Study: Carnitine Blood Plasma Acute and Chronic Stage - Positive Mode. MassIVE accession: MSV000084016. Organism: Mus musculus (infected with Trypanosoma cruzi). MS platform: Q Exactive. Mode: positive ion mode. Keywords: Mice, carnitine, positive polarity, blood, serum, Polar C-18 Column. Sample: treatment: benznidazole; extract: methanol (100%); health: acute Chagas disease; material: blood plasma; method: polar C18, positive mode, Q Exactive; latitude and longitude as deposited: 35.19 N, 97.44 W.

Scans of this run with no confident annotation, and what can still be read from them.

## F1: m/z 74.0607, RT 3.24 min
56.0502 40 [C3H6N+] / 57.0343 15 [C3H5O+] / 57.0706 3 / 74.0606 100 [C3H8NO+ precursor]
-> Ion formula probably C3H8NO+.
Structure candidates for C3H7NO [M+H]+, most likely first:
  2-aminoprop-2-en-1-ol, C=C(N)CO, p=15%
  N-Methylacetamide, CNC(C)=O, p=11%
  Propanamide, CCC(N)=O, p=9%
  3-aminoprop-2-en-1-ol, NC=CCO, p=8%
  Aminoacetone, CC(=O)CN, p=7%
  not listed, p=50%

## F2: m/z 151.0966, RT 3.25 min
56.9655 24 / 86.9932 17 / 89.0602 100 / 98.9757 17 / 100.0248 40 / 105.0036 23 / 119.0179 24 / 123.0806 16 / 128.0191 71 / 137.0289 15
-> Composition C6H15O4+; not identified further. Possibly formed in the source. Some main peaks are unassigned, so the spectrum may be mixed.

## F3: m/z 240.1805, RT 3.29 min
69.0705 57 [C5H9+] / 76.0399 68 / 81.0704 86 [C6H9+] / 89.0602 50 [C4H9O2+] / 95.0860 42 [C7H11+] / 123.1169 100 [C9H15+] / 137.1324 38 / 165.1275 28 / 172.0969 37 / 195.1228 76 [C8H19O5+]
-> Ion formula probably C10H26NO5+.

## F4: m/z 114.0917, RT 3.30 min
68.0501 6 [C4H6N+] / 69.0705 8 [C5H9+] / 72.9377 18 / 79.0548 10 [C6H7+] / 86.0605 2 [C4H8NO+] / 90.9481 9 / 91.0010 3 / 96.0812 7 [C6H10N+] / 97.0652 3 [C6H9O+] / 114.0916 100 [C6H12NO+ precursor]
-> C6H12NO+; most likely C6H11NO as [M+H]+. No structure assigned.
Structure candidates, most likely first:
  Caprolactam, OC1=NCCCCC1 as [M+H]+, p=12%
  Aminocaproic acid, NCCCCCC(=O)O as [M+H-H2O]+, p=4%
  Leucine, CC(C)CC(N)C(=O)O as [M+H-H2O]+, p=4%
  3-iminohexan-2-one, CCCC(=N)C(C)=O as [M+H]+, p=3%
  not listed, p=77%

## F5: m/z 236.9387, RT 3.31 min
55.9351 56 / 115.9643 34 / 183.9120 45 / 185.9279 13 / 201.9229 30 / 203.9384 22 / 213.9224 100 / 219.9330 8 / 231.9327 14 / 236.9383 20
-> Reads as inorganic or metal-containing ion.

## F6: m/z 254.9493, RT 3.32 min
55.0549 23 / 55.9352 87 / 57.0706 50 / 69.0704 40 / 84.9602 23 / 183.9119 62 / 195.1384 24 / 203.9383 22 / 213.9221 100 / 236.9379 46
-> Reads as iron adduct ion (FeC7H6N3O2Cl+).

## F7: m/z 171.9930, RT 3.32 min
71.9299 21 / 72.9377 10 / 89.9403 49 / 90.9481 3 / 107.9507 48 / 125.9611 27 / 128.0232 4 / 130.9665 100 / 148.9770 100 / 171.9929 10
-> Reads as inorganic or metal-containing ion.

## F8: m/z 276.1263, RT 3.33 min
86.0064 14 [C3H4NS+] / 93.0702 14 [C7H9+] / 132.0116 14 [C4H6NO2S+] / 154.1225 14 [C9H16NO+] / 208.8829 14 / 212.1104 19 [C11H18NOS+] / 230.1209 15 [C11H20NO2S+] / 252.8723 14 / 258.1158 14 [C12H20NO3S+] / 276.1261 100 [C12H22NO4S+ precursor]
-> Tentatively 2-(7-carboxyheptyl)-1,3-thiazolidine-4-carboxylic acid, O=C(O)CCCCCCCC1NC(C(=O)O)CS1 (C12H21NO4S, [M+H]+). Likely class: Carboxylic acids and derivatives.
Structure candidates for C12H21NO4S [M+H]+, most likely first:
  2-(7-carboxyheptyl)-1,3-thiazolidine-4-carboxylic acid, O=C(O)CCCCCCCC1NC(C(=O)O)CS1, p=65%
  not listed, p=35%
